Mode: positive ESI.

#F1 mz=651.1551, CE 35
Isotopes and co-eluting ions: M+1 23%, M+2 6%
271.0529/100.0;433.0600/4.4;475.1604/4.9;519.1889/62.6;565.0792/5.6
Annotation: Composition C29H31O17+; not identified further. This scan alone may not settle the call. RT = 62.3 min

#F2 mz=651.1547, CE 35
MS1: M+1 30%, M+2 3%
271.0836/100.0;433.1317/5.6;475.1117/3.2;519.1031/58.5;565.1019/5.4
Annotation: Composition C29H31O17+; not identified further. This scan alone may not settle the call. RT = 64.9 min

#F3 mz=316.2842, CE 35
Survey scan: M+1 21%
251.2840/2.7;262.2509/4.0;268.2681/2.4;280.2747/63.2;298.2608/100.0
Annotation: Ion formula probably C18H38NO3+. This scan alone may not settle the call. Much of the strong signal is not assigned to this ion. RT = 64.3 min

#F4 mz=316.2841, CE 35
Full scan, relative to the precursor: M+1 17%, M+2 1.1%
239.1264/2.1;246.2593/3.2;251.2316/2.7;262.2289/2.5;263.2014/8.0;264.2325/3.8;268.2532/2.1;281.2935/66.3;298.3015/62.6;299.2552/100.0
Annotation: Ion formula probably C18H38NO3+. Much of the strong signal is not assigned to this ion. RT = 64.5 min

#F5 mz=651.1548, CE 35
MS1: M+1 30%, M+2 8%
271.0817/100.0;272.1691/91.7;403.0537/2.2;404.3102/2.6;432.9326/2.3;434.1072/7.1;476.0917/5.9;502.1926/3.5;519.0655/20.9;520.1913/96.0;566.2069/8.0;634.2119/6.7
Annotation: Composition C29H31O17+; not identified further. This scan alone may not settle the call. Much of the strong signal is not assigned to this ion. RT = 64.8 min

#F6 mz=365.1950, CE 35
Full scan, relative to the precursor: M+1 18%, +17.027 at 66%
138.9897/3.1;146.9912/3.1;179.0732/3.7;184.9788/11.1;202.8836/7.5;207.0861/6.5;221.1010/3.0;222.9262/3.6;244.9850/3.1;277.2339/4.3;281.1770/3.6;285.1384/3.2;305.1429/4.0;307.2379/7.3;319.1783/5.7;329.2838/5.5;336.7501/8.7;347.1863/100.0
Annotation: Ion formula probably C20H29O6+. RT = 64.8 min.
Peak formulas, by exact mass: 347.1863 C20H27O5+; 207.0861 C8H15O6+

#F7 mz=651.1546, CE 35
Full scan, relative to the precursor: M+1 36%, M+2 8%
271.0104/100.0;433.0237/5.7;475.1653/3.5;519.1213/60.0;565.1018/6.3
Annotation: Composition C29H31O17+; not identified further. This scan alone may not settle the call. RT = 64.2 min

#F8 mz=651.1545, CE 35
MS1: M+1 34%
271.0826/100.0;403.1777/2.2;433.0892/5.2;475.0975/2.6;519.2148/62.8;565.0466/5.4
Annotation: Composition C29H31O17+; not identified further. This scan alone may not settle the call. RT = 64.9 min

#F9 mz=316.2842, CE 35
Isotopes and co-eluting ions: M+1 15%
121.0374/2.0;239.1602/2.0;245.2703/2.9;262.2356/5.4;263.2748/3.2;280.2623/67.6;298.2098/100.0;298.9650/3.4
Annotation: Ion formula probably C18H38NO3+. Much of the strong signal is not assigned to this ion. RT = 63.7 min

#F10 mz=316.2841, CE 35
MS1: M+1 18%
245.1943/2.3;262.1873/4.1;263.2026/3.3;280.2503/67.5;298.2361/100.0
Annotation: Ion formula probably C18H38NO3+. This scan alone may not settle the call. Much of the strong signal is not assigned to this ion. RT = 64.4 min

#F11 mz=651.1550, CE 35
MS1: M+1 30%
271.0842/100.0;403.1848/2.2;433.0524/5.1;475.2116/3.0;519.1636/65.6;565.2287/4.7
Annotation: Composition C29H31O17+; not identified further. This scan alone may not settle the call. Much of the strong signal is not assigned to this ion. RT = 62.9 min

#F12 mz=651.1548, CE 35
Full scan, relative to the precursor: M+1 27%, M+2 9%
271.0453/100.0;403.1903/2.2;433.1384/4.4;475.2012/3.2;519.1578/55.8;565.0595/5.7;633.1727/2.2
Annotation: Composition C29H31O17+; not identified further. This scan alone may not settle the call. RT = 63.7 min.
Peak formulas, by exact mass: 271.0453 C11H11O8+

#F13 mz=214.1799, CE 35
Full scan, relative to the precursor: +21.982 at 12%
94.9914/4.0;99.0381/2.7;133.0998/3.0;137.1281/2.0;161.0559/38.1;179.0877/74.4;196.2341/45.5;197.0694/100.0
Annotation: Composition C12H24NO2+; not identified further. This scan alone may not settle the call. Much of the strong signal is not assigned to this ion. RT = 65.1 min

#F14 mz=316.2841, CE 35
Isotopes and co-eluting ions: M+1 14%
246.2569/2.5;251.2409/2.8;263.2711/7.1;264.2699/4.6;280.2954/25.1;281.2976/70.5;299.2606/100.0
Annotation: Ion formula probably C18H38NO3+. RT = 64.4 min

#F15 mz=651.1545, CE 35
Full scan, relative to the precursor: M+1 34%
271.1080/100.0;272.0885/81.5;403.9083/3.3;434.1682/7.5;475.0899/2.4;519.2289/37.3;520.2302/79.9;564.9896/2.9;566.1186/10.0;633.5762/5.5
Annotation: Composition C29H31O17+; not identified further. This scan alone may not settle the call. Much of the strong signal is not assigned to this ion. RT = 64.9 min

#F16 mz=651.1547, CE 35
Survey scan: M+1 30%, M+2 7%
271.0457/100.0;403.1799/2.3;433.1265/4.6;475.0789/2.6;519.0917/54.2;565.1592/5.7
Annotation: Composition C29H31O17+; not identified further. This scan alone may not settle the call. RT = 62.2 min.
Peak formulas, by exact mass: 519.0917 C27H19O11+; 433.1265 C25H21O7+; 271.0457 C11H11O8+

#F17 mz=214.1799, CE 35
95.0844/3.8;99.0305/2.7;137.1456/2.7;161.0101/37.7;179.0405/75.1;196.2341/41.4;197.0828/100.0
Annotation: Composition C12H24NO2+; not identified further. This scan alone may not settle the call. Much of the strong signal is not assigned to this ion. RT = 65.1 min

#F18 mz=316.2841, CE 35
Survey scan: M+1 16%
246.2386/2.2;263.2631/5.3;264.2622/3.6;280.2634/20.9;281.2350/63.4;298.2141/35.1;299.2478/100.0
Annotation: Ion formula probably C18H38NO3+. This scan alone may not settle the call. RT = 64.4 min

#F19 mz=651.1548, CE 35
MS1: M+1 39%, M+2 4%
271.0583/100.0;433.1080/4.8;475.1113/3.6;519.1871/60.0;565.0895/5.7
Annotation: Composition C29H31O17+; not identified further. This scan alone may not settle the call. RT = 64.3 min

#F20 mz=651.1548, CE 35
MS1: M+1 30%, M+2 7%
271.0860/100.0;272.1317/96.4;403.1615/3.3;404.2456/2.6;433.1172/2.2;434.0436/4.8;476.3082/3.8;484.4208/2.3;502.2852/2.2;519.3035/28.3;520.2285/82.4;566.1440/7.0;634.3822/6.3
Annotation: Composition C29H31O17+; not identified further. This scan alone may not settle the call. Much of the strong signal is not assigned to this ion. RT = 65.0 min

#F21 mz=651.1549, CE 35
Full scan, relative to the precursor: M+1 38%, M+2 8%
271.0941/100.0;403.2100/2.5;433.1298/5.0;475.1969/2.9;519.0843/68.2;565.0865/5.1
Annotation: Composition C29H31O17+; not identified further. This scan alone may not settle the call. RT = 62.9 min

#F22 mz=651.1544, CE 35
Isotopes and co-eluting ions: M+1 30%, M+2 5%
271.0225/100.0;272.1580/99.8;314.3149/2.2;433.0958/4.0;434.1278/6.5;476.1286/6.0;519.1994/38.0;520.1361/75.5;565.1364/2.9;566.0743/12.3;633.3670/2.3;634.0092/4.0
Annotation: Composition C29H31O17+; not identified further. This scan alone may not settle the call. RT = 61.9 min.
Peak formulas, by exact mass: 520.1361 C28H24O10+•; 433.0958 C17H21O13+

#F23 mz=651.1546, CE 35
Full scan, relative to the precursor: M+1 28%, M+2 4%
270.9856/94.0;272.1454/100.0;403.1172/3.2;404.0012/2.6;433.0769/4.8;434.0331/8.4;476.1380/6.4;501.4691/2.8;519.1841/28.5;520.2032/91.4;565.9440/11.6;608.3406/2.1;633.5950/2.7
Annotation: Composition C29H31O17+; not identified further. This scan alone may not settle the call. Much of the strong signal is not assigned to this ion. RT = 61.9 min

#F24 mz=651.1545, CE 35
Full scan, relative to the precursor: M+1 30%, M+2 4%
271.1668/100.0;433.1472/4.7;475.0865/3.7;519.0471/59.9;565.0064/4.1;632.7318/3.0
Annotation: Composition C29H31O17+; not identified further. This scan alone may not settle the call. RT = 65.4 min

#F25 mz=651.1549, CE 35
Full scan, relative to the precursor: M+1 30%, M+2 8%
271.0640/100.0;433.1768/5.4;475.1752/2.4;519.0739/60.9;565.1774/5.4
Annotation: Composition C29H31O17+; not identified further. This scan alone may not settle the call. RT = 63.6 min

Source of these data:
Listed for the study as a whole: Petroselinum crispum, blank sample
Mass spectrometer: LTQ-FT (Thermo Fisher Scientific)
This injection: tissue: shoot; organism: Petroselinum crispum; treatment: greenhouse grown, 34S labeled
Dataset: LC-MS analysis of parsley
